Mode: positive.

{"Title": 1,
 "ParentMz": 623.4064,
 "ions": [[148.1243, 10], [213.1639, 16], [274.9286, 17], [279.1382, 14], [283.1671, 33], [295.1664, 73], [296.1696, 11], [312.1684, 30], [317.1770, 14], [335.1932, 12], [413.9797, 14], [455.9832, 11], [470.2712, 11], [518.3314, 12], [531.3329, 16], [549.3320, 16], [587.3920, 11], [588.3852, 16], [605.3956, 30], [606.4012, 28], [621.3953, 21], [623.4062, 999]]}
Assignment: Mass differences fit H2O to 605.3956. Retention time: 7.2 min.

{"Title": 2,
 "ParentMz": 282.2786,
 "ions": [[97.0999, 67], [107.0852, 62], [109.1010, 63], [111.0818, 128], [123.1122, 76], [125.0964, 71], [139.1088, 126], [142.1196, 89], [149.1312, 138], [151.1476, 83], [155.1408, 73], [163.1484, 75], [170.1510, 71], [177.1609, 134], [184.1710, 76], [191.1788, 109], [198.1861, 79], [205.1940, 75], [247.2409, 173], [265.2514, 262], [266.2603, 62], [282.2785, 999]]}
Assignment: Ion C18H36NO+, likely [M+H]+ of C18H35NO; structure open. Retention time: 7.5 min.

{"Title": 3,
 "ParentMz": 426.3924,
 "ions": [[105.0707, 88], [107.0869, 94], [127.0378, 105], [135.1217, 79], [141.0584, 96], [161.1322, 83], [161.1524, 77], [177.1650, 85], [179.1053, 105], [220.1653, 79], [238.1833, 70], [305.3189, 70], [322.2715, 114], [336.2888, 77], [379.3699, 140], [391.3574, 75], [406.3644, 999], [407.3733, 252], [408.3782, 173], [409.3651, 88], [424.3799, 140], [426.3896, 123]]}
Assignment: Low-mass fragments fit 161.1524 C9H21O2+, 161.1322 C12H17+. Retention time: 10.0 min.

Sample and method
Organism or sample type: Alcyonacea (coral)
Instrument: maXis 4G
Preparation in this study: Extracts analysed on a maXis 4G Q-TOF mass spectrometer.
Material: coral extract
Method: maXis 4G, LC-MS/MS
Data set: SIO coral
